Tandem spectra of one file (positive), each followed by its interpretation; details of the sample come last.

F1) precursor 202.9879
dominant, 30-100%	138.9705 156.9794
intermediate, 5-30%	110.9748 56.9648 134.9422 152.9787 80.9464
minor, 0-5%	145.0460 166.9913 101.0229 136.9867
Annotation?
Likely inorganic or metal-containing ion. tR 167 s.

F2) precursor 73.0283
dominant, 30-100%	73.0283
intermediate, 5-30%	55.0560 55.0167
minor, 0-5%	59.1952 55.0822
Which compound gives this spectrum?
C3H5O2+; most likely C3H4O2 as [M+H]+. No structure assigned. tR 167 s.

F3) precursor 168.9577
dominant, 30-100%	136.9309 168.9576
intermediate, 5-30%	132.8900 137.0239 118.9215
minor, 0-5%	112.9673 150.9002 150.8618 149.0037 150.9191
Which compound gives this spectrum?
Likely inorganic or metal-containing ion. tR 168 s.

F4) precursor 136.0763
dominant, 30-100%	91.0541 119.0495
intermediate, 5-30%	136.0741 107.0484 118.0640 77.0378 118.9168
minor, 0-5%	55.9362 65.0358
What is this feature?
The ion is C8H10NO+. A better scan would help confirm this. tR 171 s.
Peak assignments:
m/z 119.0495 C8H7O+ (loss of NH3)
m/z 107.0484 C7H7O+ (loss of CH3N)
m/z 91.0541 C7H7+ (loss of CH3NO)
m/z 77.0378 C6H5+ (loss of C2H5NO)

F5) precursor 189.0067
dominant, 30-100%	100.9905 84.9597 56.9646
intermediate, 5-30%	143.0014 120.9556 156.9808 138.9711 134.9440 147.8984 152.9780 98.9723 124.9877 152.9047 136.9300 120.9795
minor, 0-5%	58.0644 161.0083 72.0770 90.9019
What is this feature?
Reads as calcium adduct ion (CaC5H9O5+). tR 172 s.

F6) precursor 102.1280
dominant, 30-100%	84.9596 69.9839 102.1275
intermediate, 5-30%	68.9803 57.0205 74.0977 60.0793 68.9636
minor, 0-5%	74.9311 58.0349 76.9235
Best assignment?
Best ion formula, uncertain: C6H16N+. The call may need more than this one scan. Much of the strong signal is not assigned to this ion. tR 181 s.

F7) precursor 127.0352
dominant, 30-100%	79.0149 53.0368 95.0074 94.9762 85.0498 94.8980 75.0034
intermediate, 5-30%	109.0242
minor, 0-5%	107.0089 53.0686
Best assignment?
Reads as magnesium adduct ion (MgC3H7N2O2+). A better scan would help confirm this. tR 182 s.

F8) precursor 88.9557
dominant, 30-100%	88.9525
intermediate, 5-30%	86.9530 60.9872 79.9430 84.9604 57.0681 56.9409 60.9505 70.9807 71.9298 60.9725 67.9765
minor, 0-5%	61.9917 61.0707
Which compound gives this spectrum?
Likely inorganic or metal-containing ion. tR 183 s.

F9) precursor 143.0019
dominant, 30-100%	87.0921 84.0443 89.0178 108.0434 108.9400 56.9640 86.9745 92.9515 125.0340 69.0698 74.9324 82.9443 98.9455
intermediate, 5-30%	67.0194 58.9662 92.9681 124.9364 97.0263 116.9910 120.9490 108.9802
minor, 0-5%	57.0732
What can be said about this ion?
Unknown. tR 185 s.

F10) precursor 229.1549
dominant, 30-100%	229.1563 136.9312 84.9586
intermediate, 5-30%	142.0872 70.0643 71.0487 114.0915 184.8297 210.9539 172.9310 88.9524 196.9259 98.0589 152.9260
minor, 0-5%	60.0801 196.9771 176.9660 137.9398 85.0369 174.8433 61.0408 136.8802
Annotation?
Best ion formula, uncertain: C11H21N2O3+. The call may need more than this one scan. tR 188 s.

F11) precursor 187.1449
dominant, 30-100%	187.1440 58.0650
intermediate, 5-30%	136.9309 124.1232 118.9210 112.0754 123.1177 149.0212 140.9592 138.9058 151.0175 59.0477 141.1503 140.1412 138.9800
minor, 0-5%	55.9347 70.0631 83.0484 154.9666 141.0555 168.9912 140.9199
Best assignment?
[M+H]+ of C9H18N2O2; best candidate, uncertain: 2,2,6,6-tetramethyl-4-nitropiperidine, CC1(C)CC([N+](=O)[O-])CC(C)(C)N1. A better scan would help confirm this. tR 190 s.
Peak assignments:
m/z 187.1440 C9H19N2O2+ precursor
m/z 112.0754 C6H10NO+ (loss of C3H9NO)
m/z 58.0650 C3H8N+
Structure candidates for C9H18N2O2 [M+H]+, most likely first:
2,2,6,6-tetramethyl-4-nitropiperidine, CC1(C)CC([N+](=O)[O-])CC(C)(C)N1: 57%
something else: 43%

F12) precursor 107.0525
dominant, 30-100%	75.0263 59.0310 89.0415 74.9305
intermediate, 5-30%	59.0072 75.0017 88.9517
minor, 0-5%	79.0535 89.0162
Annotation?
Best ion formula, uncertain: C4H11OS+. Much of the strong signal is not assigned to this ion. tR 190 s.

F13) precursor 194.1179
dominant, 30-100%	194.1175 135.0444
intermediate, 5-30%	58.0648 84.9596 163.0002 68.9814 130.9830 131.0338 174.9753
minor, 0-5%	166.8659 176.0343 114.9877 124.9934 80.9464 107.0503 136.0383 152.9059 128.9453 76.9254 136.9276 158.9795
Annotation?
[M]+ of C11H16NO2; best candidate, uncertain: (4-carboxyphenyl)methyl-trimethylazanium, C[N+](C)(C)Cc1ccc(C(=O)O)cc1. A better scan would help confirm this. tR 190 s.
Peak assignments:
m/z 194.1175 C11H16NO2+ precursor
m/z 135.0444 C8H7O2+ (loss of C3H9N)
m/z 107.0503 C7H7O+ (loss of C4H9NO)
m/z 58.0648 C3H8N+
Structure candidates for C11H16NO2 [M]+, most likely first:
(4-carboxyphenyl)methyl-trimethylazanium, C[N+](C)(C)Cc1ccc(C(=O)O)cc1: 53%
(3-carboxyphenyl)methyl-trimethylazanium, C[N+](C)(C)Cc1cccc(C(=O)O)c1: 6%
something else: 41%

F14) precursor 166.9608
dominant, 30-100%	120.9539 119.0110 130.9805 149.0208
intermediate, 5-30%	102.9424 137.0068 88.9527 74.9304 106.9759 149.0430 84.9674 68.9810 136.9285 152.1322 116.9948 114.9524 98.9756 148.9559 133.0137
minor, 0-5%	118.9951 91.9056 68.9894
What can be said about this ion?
Likely inorganic or metal-containing ion. A better scan would help confirm this. tR 191 s.

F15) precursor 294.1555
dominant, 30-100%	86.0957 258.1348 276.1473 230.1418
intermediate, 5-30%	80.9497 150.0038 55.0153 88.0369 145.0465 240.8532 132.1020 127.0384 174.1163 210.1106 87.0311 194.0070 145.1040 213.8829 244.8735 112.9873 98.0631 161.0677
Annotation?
C12H24NO7+; most likely C12H23NO7 as [M+H]+. No structure assigned. tR 193 s.

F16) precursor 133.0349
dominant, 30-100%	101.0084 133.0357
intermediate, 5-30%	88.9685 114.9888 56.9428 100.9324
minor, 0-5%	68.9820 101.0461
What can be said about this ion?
Reads as magnesium adduct ion (MgC3H9O4+). A better scan would help confirm this. tR 194 s.

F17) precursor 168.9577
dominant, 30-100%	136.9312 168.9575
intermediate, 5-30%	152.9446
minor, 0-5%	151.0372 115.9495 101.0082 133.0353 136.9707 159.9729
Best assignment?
Likely inorganic or metal-containing ion. tR 199 s.

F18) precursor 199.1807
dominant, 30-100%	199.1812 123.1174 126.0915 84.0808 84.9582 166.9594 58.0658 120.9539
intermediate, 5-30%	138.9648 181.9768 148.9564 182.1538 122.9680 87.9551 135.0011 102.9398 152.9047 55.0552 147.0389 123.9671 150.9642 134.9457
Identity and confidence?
[M+H]+ of C11H22N2O; best candidate, uncertain: N-(2,2,6,6-tetramethylpiperidin-4-yl)acetamide, CC(=O)NC1CC(C)(C)NC(C)(C)C1. tR 199 s.

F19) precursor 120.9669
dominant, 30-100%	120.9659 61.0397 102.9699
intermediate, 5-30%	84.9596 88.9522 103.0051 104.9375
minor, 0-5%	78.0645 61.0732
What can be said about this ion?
Likely inorganic or metal-containing ion. tR 201 s.

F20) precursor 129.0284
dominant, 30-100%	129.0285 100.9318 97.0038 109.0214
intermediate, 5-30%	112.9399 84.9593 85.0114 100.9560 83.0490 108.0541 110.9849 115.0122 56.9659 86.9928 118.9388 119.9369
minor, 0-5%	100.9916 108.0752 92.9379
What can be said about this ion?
Likely inorganic or metal-containing ion. A better scan would help confirm this. tR 202 s.

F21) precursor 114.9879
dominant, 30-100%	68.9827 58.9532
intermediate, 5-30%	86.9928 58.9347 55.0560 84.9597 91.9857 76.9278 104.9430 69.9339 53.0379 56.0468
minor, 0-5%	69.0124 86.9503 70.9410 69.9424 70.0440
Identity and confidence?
Likely inorganic or metal-containing ion. tR 216 s.

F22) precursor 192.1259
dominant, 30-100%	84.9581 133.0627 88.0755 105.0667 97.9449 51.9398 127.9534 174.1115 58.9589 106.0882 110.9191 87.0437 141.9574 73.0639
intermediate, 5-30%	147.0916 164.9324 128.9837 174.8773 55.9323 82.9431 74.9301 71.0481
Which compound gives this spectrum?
Unassigned. tR 217 s.

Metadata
Organism or sample type: Mus musculus
Acquired on: 6545 Q-TOF LC/MS
Sample metadata: treatment: ARDS, engineered EVs (IL4); health: ARDS; extract: chloroform-methanol-water (1:3:1); latitude and longitude as deposited: 40.00 N, 83.02 W; material: bronchoalveolar lavage fluid
Dataset: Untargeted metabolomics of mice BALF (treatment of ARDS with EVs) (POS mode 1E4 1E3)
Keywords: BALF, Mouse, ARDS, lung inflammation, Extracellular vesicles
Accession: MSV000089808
